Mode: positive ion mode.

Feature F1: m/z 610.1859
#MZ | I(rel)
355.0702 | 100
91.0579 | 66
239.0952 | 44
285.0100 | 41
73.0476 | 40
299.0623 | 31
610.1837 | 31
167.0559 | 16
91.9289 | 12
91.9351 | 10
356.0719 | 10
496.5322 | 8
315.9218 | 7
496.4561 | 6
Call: Reads as siloxane background ion. Retention time: 1.2 min.

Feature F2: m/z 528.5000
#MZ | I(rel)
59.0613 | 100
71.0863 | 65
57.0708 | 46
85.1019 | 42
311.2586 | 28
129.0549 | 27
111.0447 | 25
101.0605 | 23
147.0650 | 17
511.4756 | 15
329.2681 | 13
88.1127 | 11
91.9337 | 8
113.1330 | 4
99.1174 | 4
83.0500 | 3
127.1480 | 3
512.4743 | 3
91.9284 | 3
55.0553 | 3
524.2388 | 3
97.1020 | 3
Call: C32H66NO4+; most likely C32H62O4 as [M+NH4]+. No structure assigned. Class: Fatty Acyls. Retention time: 1.9 min.
Structure candidates for C32H62O4 [M+NH4]+, most likely first: bis(11-methyldodecyl) hexanedioate, CC(C)CCCCCCCCCCOC(=O)CCCCC(=O)OCCCCCCCCCCC(C)C, p=16% | ditridecyl hexanedioate, CCCCCCCCCCCCCOC(=O)CCCCC(=O)OCCCCCCCCCCCCC, p=12% | none of these, p=72%
Peak assignments: 57.0708: C4H9+ | 71.0863: C5H11+ | 85.1019: C6H13+ | 101.0605: C5H9O2+ | 111.0447: C6H7O2+ | 113.1330: C8H17+ | 129.0549: C6H9O3+ | 147.0650: C6H11O4+ | 329.2681: C19H37O4+ | 511.4756: C32H63O4+ (loss of NH3)

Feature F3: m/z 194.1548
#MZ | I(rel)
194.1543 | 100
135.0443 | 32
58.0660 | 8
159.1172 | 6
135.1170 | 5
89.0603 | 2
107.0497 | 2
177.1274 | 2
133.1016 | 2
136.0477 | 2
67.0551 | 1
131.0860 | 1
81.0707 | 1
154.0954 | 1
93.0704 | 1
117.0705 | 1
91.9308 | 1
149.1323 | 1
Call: C12H20NO+; most likely C12H19NO as [M+H]+. No structure assigned. Retention time: 1.2 min.

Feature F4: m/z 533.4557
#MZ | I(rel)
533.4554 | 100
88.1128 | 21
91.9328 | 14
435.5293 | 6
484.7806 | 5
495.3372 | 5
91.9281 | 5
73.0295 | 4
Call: The ion is C32H62NaO4+. Another ion of the same compound would help confirm this. Retention time: 1.0 min.

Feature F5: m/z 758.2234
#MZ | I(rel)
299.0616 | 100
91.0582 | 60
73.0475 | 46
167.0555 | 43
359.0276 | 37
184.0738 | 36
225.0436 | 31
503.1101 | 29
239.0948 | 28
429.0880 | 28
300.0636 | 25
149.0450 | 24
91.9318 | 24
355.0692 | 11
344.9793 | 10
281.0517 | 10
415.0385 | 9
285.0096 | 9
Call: Reads as siloxane background ion. Retention time: 1.2 min.

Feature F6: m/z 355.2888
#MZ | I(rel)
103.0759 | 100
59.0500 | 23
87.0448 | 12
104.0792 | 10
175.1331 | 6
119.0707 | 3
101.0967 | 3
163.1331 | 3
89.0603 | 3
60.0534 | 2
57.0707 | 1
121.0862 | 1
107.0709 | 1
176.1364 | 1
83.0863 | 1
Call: C17H40NO6+; most likely C17H36O6 as [M+NH4]+. No structure assigned. What was isolated is the M+1 isotope of that ion. Retention time: 1.0 min.

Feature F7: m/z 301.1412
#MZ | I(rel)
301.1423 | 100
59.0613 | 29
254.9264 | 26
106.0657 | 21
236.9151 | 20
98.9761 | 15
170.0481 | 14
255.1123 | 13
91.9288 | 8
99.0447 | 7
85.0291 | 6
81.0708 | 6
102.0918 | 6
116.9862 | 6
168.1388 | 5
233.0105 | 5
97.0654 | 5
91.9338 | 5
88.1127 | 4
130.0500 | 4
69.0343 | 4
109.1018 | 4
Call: Ion formula probably C16H22NaO4+. The call may need more than this one scan. Retention time: 2.0 min.

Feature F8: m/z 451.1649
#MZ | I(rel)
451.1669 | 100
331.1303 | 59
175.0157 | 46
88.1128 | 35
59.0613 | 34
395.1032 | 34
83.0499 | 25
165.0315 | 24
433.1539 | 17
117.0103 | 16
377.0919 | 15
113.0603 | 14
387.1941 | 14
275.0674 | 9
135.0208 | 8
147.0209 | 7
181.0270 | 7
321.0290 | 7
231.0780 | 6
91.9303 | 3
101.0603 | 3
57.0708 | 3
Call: Neutral losses: H2O to 433.1539, C4H8 to 395.1032. Small ions: 88.1128 C5H14N+, 59.0613 C2H7N2+, 57.0708 C4H9+. Tentative formulas, best first: C21H28N2O7P+ (score 0.14, explains 98%). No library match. Retention time: 1.9 min.

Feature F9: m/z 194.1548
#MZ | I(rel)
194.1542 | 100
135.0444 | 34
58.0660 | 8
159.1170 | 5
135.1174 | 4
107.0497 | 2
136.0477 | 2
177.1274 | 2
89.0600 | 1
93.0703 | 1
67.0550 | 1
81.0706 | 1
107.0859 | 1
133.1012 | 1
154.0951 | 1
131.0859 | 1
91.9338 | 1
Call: C12H20NO+; most likely C12H19NO as [M+H]+. No structure assigned. Retention time: 1.1 min.

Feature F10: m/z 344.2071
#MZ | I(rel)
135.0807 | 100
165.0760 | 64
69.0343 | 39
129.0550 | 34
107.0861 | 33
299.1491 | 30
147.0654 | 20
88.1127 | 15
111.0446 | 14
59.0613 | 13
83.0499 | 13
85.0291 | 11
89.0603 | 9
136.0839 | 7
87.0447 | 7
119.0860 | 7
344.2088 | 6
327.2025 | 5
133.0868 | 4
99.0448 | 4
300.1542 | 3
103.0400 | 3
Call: Ion formula probably C17H30NO6+. Retention time: 1.7 min.
Peak assignments: 69.0343: C4H5O+ | 83.0499: C5H7O+ | 85.0291: C4H5O2+ | 87.0447: C4H7O2+ | 89.0603: C4H9O2+ | 99.0448: C5H7O2+ | 107.0861: C8H11+ | 111.0446: C6H7O2+ | 119.0860: C9H11+ | 129.0550: C6H9O3+ | 133.0868: C6H13O3+ | 135.0807: C9H11O+ | 147.0654: C6H11O4+ | 165.0760: C6H13O5+ | 299.1491: C15H23O6+ (loss of C2H7N) | 344.2088: precursor

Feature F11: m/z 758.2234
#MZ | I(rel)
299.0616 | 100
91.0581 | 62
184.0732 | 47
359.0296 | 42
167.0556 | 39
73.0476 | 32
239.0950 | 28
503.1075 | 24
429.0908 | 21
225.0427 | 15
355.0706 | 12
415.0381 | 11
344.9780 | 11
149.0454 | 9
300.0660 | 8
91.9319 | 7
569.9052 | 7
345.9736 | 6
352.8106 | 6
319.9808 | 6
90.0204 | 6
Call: Reads as siloxane background ion. Retention time: 1.3 min.

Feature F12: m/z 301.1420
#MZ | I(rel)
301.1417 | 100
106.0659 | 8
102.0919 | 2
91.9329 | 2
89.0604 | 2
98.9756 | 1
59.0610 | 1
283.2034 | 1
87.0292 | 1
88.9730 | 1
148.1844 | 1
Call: Small ions: 106.0659 C7H8N+, 89.0604 C4H9O2+, 59.0610 C2H7N2+. Possible markers: 89.0604 (polyethylene glycol unit). No formula scored well. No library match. Retention time: 1.0 min.

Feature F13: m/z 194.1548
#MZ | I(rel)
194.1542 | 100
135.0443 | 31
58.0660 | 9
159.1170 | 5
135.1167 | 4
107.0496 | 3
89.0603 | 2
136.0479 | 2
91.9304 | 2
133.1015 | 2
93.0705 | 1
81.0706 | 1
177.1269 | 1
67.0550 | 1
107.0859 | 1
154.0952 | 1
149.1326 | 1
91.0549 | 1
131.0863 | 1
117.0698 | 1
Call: C12H20NO+; most likely C12H19NO as [M+H]+. No structure assigned. Retention time: 1.4 min.

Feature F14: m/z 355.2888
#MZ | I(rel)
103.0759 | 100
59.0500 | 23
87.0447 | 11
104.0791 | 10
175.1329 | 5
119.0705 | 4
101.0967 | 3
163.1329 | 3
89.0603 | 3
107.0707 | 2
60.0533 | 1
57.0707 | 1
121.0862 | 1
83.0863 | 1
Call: C17H40NO6+; most likely C17H36O6 as [M+NH4]+. No structure assigned. What was isolated is the M+1 isotope of that ion. Retention time: 1.2 min.

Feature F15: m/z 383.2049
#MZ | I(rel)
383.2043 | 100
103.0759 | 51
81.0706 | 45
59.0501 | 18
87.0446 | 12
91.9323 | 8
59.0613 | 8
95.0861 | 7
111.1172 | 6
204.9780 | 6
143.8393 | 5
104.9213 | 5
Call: Ion formula probably C18H32NaO7+. The call may need more than this one scan. Retention time: 1.2 min.
Structure candidates for C18H32O7 [M+Na]+, most likely first: Tributyl citrate, CCCCOC(=O)CC(O)(CC(=O)OCCCC)C(=O)OCCCC, p=32% | tris(2-methylpropyl) 2-hydroxypropane-1,2,3-tricarboxylate, CC(C)COC(=O)CC(O)(CC(=O)OCC(C)C)C(=O)OCC(C)C, p=5% | dibutyl 2-(1-butylperoxyethenyl)-2-hydroxybutanedioate, C=C(OOCCCC)C(O)(CC(=O)OCCCC)C(=O)OCCCC, p=5% | none of these, p=58%
Peak assignments: 59.0501: C3H7O+ | 81.0706: C6H9+ | 87.0446: C4H7O2+ | 95.0861: C7H11+ | 103.0759: C5H11O2+ | 111.1172: C8H15+ | 383.2043: precursor

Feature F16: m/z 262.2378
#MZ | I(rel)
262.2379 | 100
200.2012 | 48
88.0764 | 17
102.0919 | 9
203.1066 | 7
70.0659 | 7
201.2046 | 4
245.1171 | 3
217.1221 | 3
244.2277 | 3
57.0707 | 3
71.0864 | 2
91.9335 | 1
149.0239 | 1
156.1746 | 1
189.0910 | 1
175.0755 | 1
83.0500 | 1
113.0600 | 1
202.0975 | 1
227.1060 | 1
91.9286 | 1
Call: [M+H]+ of C14H31NO3; best candidate, uncertain: 2-[2-(2-hydroxyethoxy)ethyl-octylamino]ethanol, CCCCCCCCN(CCO)CCOCCO. Class: Organonitrogen compounds. Retention time: 1.9 min.
Structure candidates for C14H31NO3 [M+H]+, most likely first: 2-[2-(2-hydroxyethoxy)ethyl-octylamino]ethanol, CCCCCCCCN(CCO)CCOCCO, p=69% | none of these, p=31%
Peak assignments: 57.0707: C4H9+ | 70.0659: C4H8N+ | 71.0864: C5H11+ | 88.0764: C4H10NO+ | 102.0919: C5H12NO+ | 200.2012: C12H26NO+ (loss of C2H6O2) | 244.2277: C14H30NO2+ (loss of H2O) | 262.2379: precursor

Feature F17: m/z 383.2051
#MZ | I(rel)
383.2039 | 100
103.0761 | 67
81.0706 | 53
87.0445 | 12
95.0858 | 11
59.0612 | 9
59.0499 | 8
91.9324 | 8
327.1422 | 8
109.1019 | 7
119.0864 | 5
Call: Ion formula probably C16H27N6O5+. The call may need more than this one scan. Retention time: 1.3 min.
Structure candidates for C16H26N6O5 [M+H]+, most likely first: PyroGlu-Pro-Arg, NC(N)=NCCCC(NC(=O)C1CCCN1C(=O)C1CCC(=O)N1)C(=O)O, p=26% | none of these, p=74%
Peak assignments: 59.0499: C3H7O+ | 59.0612: C2H7N2+ | 81.0706: C6H9+ | 87.0445: C4H7O2+ | 95.0858: C7H11+ | 103.0761: C5H11O2+ | 109.1019: C8H13+ | 119.0864: C9H11+ | 327.1422: C12H19N6O5+ (loss of C4H8) | 383.2039: precursor

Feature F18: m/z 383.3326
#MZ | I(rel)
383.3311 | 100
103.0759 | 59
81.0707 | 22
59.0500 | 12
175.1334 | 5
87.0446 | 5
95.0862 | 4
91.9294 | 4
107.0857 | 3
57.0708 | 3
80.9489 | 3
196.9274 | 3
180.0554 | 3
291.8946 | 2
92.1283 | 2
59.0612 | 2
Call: The ion is C27H43O+. This scan alone may not settle the call. Retention time: 1.1 min.

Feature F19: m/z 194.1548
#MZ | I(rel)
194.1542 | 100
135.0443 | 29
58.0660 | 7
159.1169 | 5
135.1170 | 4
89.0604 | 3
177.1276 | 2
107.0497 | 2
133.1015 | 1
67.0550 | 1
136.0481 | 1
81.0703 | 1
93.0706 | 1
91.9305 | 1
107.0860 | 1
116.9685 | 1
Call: C12H20NO+; most likely C12H19NO as [M+H]+. No structure assigned. Retention time: 1.5 min.

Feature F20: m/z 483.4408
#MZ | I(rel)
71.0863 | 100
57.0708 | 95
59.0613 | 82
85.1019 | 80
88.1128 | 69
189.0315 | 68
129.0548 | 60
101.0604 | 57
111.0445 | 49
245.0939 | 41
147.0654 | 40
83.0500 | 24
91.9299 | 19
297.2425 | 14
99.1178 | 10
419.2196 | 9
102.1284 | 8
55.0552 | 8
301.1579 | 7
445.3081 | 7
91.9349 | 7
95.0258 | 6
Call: C30H59O4+; most likely C30H58O4 as [M+H]+. No structure assigned. Class: Fatty Acyls. This scan alone may not settle the call. Retention time: 1.9 min.
Structure candidates for C30H58O4 [M+H]+, most likely first: bis(10-methylundecyl) hexanedioate, CC(C)CCCCCCCCCOC(=O)CCCCC(=O)OCCCCCCCCCC(C)C, p=21% | didodecyl hexanedioate, CCCCCCCCCCCCOC(=O)CCCCC(=O)OCCCCCCCCCCCC, p=8% | bis(2-ethyldecyl) hexanedioate, CCCCCCCCC(CC)COC(=O)CCCCC(=O)OCC(CC)CCCCCCCC, p=4% | bis(2-butyloctyl) hexanedioate, CCCCCCC(CCCC)COC(=O)CCCCC(=O)OCC(CCCC)CCCCCC, p=4% | none of these, p=63%
Peak assignments: 55.0552: C4H7+ | 57.0708: C4H9+ | 71.0863: C5H11+ | 83.0500: C5H7O+ | 85.1019: C6H13+ | 99.1178: C7H15+ | 101.0604: C5H9O2+ | 111.0445: C6H7O2+ | 129.0548: C6H9O3+ | 147.0654: C6H11O4+ | 297.2425: C18H33O3+

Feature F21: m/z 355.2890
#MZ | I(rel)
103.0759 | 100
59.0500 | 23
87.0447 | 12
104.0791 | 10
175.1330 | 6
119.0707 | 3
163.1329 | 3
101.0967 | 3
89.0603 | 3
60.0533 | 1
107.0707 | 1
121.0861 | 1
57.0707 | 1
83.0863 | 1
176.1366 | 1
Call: C17H40NO6+; most likely C17H36O6 as [M+NH4]+. No structure assigned. What was isolated is the M+1 isotope of that ion. Retention time: 1.4 min.

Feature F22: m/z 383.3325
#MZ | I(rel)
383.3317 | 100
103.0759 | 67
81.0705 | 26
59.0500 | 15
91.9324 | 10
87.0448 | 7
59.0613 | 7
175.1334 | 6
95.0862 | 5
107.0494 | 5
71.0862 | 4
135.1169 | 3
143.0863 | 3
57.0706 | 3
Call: Ion formula probably C27H43O+. This scan alone may not settle the call. Retention time: 1.2 min.

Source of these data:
Source: Homo sapiens
MS platform: Q-Exactive
Preparation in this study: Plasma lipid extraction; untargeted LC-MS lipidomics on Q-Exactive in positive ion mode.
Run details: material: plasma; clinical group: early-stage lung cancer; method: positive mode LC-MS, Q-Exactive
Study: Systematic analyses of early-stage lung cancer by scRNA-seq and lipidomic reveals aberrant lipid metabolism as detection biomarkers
